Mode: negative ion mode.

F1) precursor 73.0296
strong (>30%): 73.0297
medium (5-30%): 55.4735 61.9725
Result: Best ion formula, uncertain: C3H5O2-. A better scan would help confirm this. The spectrum may be mixed. Observed at 439 s. Collision energy 40.

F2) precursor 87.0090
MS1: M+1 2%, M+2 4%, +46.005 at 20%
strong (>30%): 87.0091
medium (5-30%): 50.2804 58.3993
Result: Best ion formula, uncertain: C3H3O3-. A better scan would help confirm this. Observed at 455 s. Collision energy 40.

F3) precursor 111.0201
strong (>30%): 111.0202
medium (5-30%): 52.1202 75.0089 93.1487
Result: The ion is C4H3N2O2-. A better scan would help confirm this. The spectrum may be mixed. Observed at 441 s. Collision energy 40.

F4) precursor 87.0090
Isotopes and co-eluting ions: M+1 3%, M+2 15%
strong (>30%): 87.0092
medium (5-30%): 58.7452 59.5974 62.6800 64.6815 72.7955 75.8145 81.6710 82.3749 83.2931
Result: The ion is C3H3O3-. May be an in-source fragment. Observed at 478 s. Collision energy 40.

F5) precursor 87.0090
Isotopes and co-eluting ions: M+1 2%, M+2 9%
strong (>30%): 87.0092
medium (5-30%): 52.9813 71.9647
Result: Best ion formula, uncertain: C3H3O3-. May be an in-source fragment. Observed at 467 s. Collision energy 40.

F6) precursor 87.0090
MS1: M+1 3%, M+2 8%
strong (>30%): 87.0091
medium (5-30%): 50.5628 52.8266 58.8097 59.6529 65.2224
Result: Best ion formula, uncertain: C3H3O3-. May be an in-source fragment. Observed at 490 s. Collision energy 40.

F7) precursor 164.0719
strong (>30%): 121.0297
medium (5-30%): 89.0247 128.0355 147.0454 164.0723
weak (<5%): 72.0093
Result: Likely Phenylalanine, NC(Cc1ccccc1)C(=O)O (C9H11NO2, [M-H]-). The spectrum may be mixed. Observed at 472 s. Collision energy 40.
Fragment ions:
  164.0723 = C9H10NO2- (precursor)
  147.0454 = C9H7O2- (NH3 lost)
  121.0297 = C7H5O2- (C2H5N lost)
  72.0093 = C2H2NO2- (C7H8 lost)
Chance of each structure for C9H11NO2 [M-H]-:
  Phenylalanine, NC(Cc1ccccc1)C(=O)O 0.85
  something else 0.15

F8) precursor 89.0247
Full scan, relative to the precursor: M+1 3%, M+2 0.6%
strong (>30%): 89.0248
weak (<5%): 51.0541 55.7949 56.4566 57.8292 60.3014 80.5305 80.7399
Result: Best ion formula, uncertain: C3H5O3-. A better scan would help confirm this. Observed at 483 s. Collision energy 40.

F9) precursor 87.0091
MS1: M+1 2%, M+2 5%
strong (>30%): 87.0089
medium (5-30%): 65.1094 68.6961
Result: Best ion formula, uncertain: C3H3O3-. A better scan would help confirm this. Observed at 443 s. Collision energy 40.

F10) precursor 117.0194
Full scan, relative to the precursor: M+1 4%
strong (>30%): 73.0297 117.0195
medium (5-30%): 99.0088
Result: Likely Succinic acid, O=C(O)CCC(=O)O (C4H6O4, [M-H]-). Observed at 463 s. Collision energy 40.
Fragment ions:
  117.0195 = C4H5O4- (precursor)
  99.0088 = C4H3O3- (H2O lost)
  73.0297 = C3H5O2- (CO2 lost)
Chance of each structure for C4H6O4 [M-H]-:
  Succinic acid, O=C(O)CCC(=O)O 0.72
  something else 0.28

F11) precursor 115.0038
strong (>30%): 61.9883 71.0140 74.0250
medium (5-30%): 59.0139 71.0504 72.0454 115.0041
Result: The ion is C4H3O4-. The spectrum may be mixed. Observed at 462 s. Collision energy 40.

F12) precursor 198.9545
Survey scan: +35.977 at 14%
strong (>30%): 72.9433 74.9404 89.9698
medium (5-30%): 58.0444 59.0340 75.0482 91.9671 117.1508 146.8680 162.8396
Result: Likely inorganic or metal-containing ion. Observed at 436 s. Collision energy 40.

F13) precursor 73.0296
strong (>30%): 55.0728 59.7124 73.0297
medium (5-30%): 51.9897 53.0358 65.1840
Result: The ion is C3H5O2-. The spectrum may be mixed. Observed at 451 s. Collision energy 40.

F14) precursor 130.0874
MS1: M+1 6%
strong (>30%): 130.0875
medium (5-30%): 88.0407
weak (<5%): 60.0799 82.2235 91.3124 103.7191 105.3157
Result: The ion is C6H12NO2-. A better scan would help confirm this. Observed at 473 s. Collision energy 40.

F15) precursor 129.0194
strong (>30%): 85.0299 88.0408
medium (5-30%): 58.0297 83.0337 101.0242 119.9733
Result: C5H5O4-; most likely C5H6O4 as [M-H]-. No structure assigned. The spectrum may be mixed. Observed at 458 s. Collision energy 40.

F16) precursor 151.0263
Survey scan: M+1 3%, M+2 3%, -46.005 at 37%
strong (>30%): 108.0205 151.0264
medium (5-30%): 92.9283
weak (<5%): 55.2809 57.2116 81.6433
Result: The ion is C5H3N4O2-. Observed at 444 s. Collision energy 40.
Fragment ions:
  151.0264 = C5H3N4O2- (precursor)
  108.0205 = C4H2N3O- (HNCO lost)

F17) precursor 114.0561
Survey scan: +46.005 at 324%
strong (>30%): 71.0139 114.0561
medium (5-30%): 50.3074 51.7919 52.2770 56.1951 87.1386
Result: The ion is C5H8NO2-. A better scan would help confirm this. Observed at 456 s. Collision energy 40.

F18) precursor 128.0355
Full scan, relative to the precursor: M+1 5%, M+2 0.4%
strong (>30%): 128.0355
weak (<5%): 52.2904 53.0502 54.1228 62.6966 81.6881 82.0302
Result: The ion is C5H6NO3-. Observed at 441 s. Collision energy 40.

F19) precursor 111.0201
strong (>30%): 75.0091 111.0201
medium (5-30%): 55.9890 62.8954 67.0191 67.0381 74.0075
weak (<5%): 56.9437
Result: Best ion formula, uncertain: C4H3N2O2-. The spectrum may be mixed. Observed at 489 s. Collision energy 40.

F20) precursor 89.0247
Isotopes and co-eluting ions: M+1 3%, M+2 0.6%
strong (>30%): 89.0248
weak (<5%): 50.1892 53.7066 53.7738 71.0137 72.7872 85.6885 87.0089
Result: The ion is C3H5O3-. A better scan would help confirm this. Observed at 472 s. Collision energy 40.

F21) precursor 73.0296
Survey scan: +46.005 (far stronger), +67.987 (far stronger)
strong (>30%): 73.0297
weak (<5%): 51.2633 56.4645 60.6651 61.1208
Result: The ion is C3H5O2-. May be an in-source fragment. Observed at 487 s. Collision energy 40.

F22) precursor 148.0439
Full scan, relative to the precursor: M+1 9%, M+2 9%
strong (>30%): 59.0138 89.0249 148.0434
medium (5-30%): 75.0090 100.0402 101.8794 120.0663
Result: The ion is C5H10NO2S-. Some main peaks are unassigned, so the spectrum may be mixed. Observed at 477 s. Collision energy 40.

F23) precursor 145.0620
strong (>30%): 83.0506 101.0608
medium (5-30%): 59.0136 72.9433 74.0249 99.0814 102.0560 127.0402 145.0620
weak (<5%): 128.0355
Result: C5H9N2O3-; most likely C5H10N2O3 as [M-H]-. No structure assigned. The spectrum may be mixed. Observed at 462 s. Collision energy 40.

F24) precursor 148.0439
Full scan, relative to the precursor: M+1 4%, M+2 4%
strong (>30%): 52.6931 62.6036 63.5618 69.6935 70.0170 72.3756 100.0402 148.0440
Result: The ion is C5H10NO2S-. A better scan would help confirm this. Some main peaks are unassigned, so the spectrum may be mixed. Observed at 488 s. Collision energy 40.

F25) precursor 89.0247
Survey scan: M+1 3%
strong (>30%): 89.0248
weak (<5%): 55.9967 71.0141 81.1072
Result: Best ion formula, uncertain: C3H5O3-. Observed at 460 s. Collision energy 40.
Fragment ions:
  89.0248 = C3H5O3- (precursor)
  71.0141 = C3H3O2- (H2O lost)
Chance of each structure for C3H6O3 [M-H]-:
  Dihydroxyacetone, O=C(CO)CO 0.27
  something else 0.73

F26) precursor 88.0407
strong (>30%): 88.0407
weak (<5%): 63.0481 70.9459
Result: Best ion formula, uncertain: C3H6NO2-. A better scan would help confirm this. The spectrum may be mixed. Observed at 432 s. Collision energy 40.

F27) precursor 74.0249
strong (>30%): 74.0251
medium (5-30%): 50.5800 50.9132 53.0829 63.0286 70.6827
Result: Best ion formula, uncertain: C2H4NO2-. Observed at 430 s. Collision energy 40.

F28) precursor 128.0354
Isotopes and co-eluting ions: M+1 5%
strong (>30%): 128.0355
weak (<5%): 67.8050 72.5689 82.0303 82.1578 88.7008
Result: The ion is C5H6NO3-. A better scan would help confirm this. Observed at 488 s. Collision energy 40.

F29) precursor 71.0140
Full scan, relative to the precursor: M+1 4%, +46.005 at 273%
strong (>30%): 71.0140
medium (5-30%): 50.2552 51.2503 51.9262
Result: The ion is C3H3O2-. May be an in-source fragment. Observed at 495 s. Collision energy 40.

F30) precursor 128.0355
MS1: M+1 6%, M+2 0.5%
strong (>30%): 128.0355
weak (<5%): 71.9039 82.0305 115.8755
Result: The ion is C5H6NO3-. Observed at 465 s. Collision energy 40.

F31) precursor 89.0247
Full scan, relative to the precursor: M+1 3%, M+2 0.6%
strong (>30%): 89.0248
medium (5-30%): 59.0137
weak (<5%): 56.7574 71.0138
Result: C3H5O3-; most likely C3H6O3 as [M-H]-. No structure assigned. Likely class: Organooxygen compounds. Observed at 495 s. Collision energy 40.
Fragment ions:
  89.0248 = C3H5O3- (precursor)
  71.0138 = C3H3O2- (H2O lost)
  59.0137 = C2H3O2- (CH2O lost)
Chance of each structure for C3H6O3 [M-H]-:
  Glyceraldehyde, O=CC(O)CO 0.14
  3-hydroxypropionic acid, O=C(O)CCO 0.14
  Lactic acid, CC(O)C(=O)O 0.05
  something else 0.67

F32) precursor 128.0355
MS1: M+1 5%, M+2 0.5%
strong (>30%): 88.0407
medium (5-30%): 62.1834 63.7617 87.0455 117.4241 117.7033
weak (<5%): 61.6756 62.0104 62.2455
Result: The ion is C5H6NO3-. A better scan would help confirm this. Observed at 467 s. Collision energy 40.

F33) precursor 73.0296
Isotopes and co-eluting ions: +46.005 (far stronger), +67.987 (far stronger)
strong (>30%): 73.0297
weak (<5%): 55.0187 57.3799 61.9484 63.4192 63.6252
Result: The ion is C3H5O2-. May be an in-source fragment. Observed at 475 s. Collision energy 40.

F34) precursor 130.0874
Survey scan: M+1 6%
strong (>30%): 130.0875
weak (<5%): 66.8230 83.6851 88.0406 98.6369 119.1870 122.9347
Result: The ion is C6H12NO2-. A better scan would help confirm this. Observed at 497 s. Collision energy 40.

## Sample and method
Source: Mus musculus
MS platform: Thermo Q Exactive Plus Orbitrap
Study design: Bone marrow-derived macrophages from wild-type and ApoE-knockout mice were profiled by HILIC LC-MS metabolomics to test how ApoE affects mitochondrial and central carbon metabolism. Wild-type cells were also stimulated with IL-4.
Sample: genotype: ApoE knockout; treatment: untreated; material: bone marrow-derived macrophages; chromatography: HILIC; XBridge Amide (100 x 4.6mm, 3.5um)
Study: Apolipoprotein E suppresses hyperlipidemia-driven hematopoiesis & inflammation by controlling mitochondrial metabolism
